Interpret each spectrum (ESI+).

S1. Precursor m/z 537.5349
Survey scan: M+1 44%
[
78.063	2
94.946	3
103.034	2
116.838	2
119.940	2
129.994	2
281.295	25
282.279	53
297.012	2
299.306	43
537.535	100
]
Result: Likely N-[2-(hexadecanoylamino)ethyl]hexadecanamide, CCCCCCCCCCCCCCCC(=O)NCCNC(=O)CCCCCCCCCCCCCCC or a close isomer (C34H68N2O2, [M+H]+). Likely class: Fatty Acyls. RT 12.5 min. Collision energy 21.
Assigned peaks: 281.295 C18H37N2+ | 282.279 C18H36NO+ | 299.306 C18H39N2O+ | 537.535 precursor
Ranked candidates for C34H68N2O2 [M+H]+: N-[2-(hexadecanoylamino)ethyl]hexadecanamide, CCCCCCCCCCCCCCCC(=O)NCCNC(=O)CCCCCCCCCCCCCCC (71%) | 2-hexyl-N-[2-(2-hexyldecanoylamino)ethyl]decanamide, CCCCCCCCC(CCCCCC)C(=O)NCCNC(=O)C(CCCCCC)CCCCCCCC (4%) | not listed (25%)

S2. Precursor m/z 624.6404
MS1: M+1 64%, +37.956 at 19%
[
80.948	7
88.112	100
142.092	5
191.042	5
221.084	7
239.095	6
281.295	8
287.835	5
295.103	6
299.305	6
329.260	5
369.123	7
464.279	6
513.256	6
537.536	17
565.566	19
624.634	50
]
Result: Losses from the precursor: C3H9N to 565.566. Candidate ion formulas, none certain: C39H82N3O2+ (score 0.19, explains 47%). RT 12.5 min. Collision energy 21.

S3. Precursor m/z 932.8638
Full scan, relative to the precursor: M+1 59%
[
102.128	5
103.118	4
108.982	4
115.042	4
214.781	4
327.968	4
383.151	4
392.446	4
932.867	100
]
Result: Tentative composition C59H114NO6+. A better scan would help confirm this. RT 12.5 min. Collision energy 21.

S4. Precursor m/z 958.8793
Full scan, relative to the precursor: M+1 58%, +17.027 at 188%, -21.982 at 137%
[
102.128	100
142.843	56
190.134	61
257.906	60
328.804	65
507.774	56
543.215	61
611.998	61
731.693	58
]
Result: Tentative composition C61H116NO6+. RT 12.5 min. Collision energy 21.

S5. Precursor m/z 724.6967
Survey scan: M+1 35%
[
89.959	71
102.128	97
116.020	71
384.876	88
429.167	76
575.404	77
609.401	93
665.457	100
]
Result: Tentative composition C49H90NO2+. A better scan would help confirm this. RT 12.5 min. Collision energy 21.

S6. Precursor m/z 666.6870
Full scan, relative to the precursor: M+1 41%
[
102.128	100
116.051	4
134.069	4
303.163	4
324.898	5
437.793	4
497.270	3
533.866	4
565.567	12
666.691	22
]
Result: Candidate ion formulas, none certain: C42H88N3O2+ (score 0.19, explains 49%). RT 12.5 min. Collision energy 21.

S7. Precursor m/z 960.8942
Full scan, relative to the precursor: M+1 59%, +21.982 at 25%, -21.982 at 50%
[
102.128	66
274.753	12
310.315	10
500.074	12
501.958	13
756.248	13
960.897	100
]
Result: Tentative composition C61H118NO6+. A better scan would help confirm this. RT 12.5 min. Collision energy 21.

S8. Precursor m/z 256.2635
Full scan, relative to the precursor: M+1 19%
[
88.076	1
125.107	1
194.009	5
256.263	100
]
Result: Ion formula C16H34NO+; adduct and structure open. May be an in-source fragment. RT 12.5 min. Collision energy 21.

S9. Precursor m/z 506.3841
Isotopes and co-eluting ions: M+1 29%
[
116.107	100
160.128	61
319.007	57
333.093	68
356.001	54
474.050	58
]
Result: Tentative composition C30H52NO5+. Some main peaks are unassigned, so the spectrum may be mixed. RT 12.5 min. Collision energy 21.

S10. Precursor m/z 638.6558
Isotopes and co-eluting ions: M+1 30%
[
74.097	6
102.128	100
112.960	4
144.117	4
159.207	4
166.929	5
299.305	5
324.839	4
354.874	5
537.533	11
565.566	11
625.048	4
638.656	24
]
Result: Candidate ion formulas, none certain: C40H84N3O2+ (score 0.49, explains 51%). RT 12.5 min. Collision energy 21.

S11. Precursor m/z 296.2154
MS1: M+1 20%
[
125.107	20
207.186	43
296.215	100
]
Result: Tentative composition C16H30N3S+. RT 12.6 min. Collision energy 21.
Assigned peaks: 125.107 C7H13N2+ | 207.186 C13H23N2+ (C3H7NS lost) | 296.215 precursor

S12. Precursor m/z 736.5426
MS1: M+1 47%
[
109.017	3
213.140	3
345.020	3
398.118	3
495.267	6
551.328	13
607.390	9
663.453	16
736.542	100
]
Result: Tentative composition C51H71NNaO+. A better scan would help confirm this. RT 12.6 min. Collision energy 21.
Assigned peaks: 551.328 C39H44NaO+ | 607.390 C43H52NaO+ | 663.453 C47H60NaO+ (C4H11N lost) | 736.542 precursor

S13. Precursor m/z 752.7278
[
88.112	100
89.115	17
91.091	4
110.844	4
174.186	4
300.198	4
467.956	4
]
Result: Tentative composition C51H94NO2+. The spectrum may be mixed. RT 12.6 min. Collision energy 21.

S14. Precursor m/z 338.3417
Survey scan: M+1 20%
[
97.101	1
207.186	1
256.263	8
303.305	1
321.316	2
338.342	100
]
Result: C22H44NO+; most likely C22H43NO as [M+H]+. No structure assigned. RT 12.6 min. Collision energy 21.
Assigned peaks: 97.101 C7H13+ | 256.263 C16H34NO+ (C6H10 lost) | 303.305 C22H39+ (H2O + NH3 lost) | 321.316 C22H41O+ (NH3 lost) | 338.342 precursor

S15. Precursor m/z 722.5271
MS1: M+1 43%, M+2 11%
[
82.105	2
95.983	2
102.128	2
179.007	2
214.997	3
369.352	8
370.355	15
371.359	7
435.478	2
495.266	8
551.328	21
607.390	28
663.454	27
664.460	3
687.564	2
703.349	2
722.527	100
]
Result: Losses from the precursor: C3H9N to 663.454. RT 12.6 min. Collision energy 21.

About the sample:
Sample origin: Homo sapiens; human cytomegalovirus
MS platform: Thermo Orbitrap Exploris 240
Preparation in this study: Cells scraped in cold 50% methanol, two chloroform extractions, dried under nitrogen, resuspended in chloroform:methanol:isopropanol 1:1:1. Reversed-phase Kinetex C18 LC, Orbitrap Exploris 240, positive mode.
Time: 72 hours post infection
Treatment: HCMV infection with vehicle (water)
Method: positive mode, reversed phase C18
Material: cultured primary fibroblast cells
Strain: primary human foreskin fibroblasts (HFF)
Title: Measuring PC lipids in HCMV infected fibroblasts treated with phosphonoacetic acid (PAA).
